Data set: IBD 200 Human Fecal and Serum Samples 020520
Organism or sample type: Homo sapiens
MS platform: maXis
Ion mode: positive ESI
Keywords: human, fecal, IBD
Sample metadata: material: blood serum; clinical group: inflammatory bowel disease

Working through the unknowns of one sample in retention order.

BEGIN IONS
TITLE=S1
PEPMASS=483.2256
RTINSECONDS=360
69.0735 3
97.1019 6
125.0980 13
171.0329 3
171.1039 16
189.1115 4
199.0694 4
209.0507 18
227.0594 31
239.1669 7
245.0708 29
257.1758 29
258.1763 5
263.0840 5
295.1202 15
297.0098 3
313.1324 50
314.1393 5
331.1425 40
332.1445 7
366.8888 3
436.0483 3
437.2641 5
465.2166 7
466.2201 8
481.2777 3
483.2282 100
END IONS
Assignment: Fragments with one fitting formula: 171.1039 C9H15O3+, 125.0980 C8H13O+, 97.1019 C7H13+. Formula: undetermined. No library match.

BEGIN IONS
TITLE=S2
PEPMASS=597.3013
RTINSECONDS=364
67.0568 5
81.0719 8
107.0863 8 C8H11+
109.1026 6 C8H13+
121.1030 5 C9H13+
155.0131 21
163.1475 6
263.2343 12
303.1844 5 C15H27O6+
317.0763 5
337.2747 100 C21H37O3+
338.2792 21
339.2794 8
454.4571 5
561.2845 8 C27H46O10P+ (2 H2O lost)
593.8741 25
594.3693 9
END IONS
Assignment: Tentatively the lipid LPI 18:2 (C27H49O12P, [M+H]+).

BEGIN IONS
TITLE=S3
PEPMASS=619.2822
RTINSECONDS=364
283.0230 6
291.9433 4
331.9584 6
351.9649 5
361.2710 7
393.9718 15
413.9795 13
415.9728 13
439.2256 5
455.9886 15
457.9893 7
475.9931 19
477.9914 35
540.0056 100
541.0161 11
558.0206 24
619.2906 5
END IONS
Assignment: Ion formula C27H49NaO12P+; adduct and structure open. This ion alone may not settle the call. Some main peaks are unassigned, so the spectrum may be mixed.

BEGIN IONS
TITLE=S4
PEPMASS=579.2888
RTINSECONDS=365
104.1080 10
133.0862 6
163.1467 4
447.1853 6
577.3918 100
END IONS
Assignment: Tentative composition C27H48O11P+. This ion alone may not settle the call. Some main peaks are unassigned, so the spectrum may be mixed.

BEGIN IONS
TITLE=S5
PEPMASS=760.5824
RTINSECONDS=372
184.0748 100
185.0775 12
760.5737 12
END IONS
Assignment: Probably PC 34:1, C42H82NO8P, as [M+H]+.

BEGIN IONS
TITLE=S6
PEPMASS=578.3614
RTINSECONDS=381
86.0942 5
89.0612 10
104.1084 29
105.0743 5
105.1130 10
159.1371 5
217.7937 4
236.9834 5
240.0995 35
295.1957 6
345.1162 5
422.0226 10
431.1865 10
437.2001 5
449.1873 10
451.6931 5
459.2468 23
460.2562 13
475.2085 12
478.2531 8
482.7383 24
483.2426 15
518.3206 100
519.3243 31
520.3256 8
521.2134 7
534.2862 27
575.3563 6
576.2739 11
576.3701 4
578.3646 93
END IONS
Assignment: Fragments with one fitting formula: 104.1084 C5H14NO+, 89.0612 C4H9O2+. Possible markers: 104.1084 (choline). Formula: undetermined. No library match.

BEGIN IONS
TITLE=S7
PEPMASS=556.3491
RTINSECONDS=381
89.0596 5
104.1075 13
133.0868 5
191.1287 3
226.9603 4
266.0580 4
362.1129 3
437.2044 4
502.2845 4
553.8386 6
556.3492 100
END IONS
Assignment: Fragments with one fitting formula: 104.1075 C5H14NO+, 89.0596 C4H9O2+. Possible markers: 104.1075 (choline), 89.0596 (polyethylene glycol unit). Formula: undetermined. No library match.

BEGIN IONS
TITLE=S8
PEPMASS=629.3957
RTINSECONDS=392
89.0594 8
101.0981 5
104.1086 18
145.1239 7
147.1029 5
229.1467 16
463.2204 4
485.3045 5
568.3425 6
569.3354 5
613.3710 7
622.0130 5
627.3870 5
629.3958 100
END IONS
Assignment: Fragments with one fitting formula: 145.1239 C8H17O2+, 104.1086 C5H14NO+, 101.0981 C6H13O+. Possible markers: 104.1086 (choline). Formula: undetermined. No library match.

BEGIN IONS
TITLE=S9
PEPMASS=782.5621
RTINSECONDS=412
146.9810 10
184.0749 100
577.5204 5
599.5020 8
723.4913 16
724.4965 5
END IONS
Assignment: Tentative composition C42H82NNaO8P+.

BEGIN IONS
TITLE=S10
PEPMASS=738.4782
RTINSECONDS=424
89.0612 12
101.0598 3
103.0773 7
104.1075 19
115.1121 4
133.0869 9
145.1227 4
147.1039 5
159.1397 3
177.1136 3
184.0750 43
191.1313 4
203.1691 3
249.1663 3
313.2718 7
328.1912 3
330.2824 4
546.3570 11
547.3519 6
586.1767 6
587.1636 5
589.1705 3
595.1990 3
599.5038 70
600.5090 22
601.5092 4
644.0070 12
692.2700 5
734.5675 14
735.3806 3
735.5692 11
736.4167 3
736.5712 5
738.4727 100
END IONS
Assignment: Fragments with one fitting formula: 147.1039 C7H15O3+, 104.1075 C5H14NO+, 103.0773 C5H11O2+, 89.0612 C4H9O2+. Possible markers: 104.1075 (choline), 89.0612 (polyethylene glycol unit). Formula: undetermined. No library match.

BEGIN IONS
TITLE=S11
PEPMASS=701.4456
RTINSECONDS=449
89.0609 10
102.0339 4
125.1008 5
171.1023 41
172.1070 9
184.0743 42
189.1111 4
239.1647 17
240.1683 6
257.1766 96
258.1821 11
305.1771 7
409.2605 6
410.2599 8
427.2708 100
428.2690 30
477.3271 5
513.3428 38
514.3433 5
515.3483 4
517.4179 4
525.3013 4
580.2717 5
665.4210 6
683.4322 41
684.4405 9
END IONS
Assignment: Fragments with one fitting formula: 89.0609 C4H9O2+. Tentative formulas, best first: C36H62N4NaO8+ 0.11. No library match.

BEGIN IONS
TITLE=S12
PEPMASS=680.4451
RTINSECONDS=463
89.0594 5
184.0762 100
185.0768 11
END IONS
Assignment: Tentative composition C34H67NO10P+.

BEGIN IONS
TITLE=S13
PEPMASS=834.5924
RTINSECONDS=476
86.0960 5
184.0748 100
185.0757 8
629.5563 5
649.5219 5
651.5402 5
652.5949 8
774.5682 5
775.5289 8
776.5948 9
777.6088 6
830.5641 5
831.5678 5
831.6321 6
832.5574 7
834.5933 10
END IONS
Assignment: Tentatively the lipid PC 40:7 (C48H82NO8P, [M+H]+). What was isolated is the M+2 isotope of that ion.

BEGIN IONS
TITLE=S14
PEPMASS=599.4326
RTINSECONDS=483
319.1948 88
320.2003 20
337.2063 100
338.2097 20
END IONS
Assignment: Tentative formulas, best first: C37H59O6+ 0.08. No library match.

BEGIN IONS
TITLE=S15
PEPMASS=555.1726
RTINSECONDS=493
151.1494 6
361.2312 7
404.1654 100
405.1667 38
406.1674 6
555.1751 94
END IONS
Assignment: Fragments with one fitting formula: 151.1494 C11H19+. Tentative formulas, best first: C26H32KN2O9+ 0.16. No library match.

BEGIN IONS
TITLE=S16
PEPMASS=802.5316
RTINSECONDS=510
86.0979 6 C5H12N+
146.9830 18 C2H5NaO4P+
184.0745 100
185.0772 7
603.5361 9
619.4696 20
620.4717 9
625.5164 24
743.4603 20
744.4609 8
749.5070 26
802.5340 25 precursor
END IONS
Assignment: Tentative composition C44H78NNaO8P+.
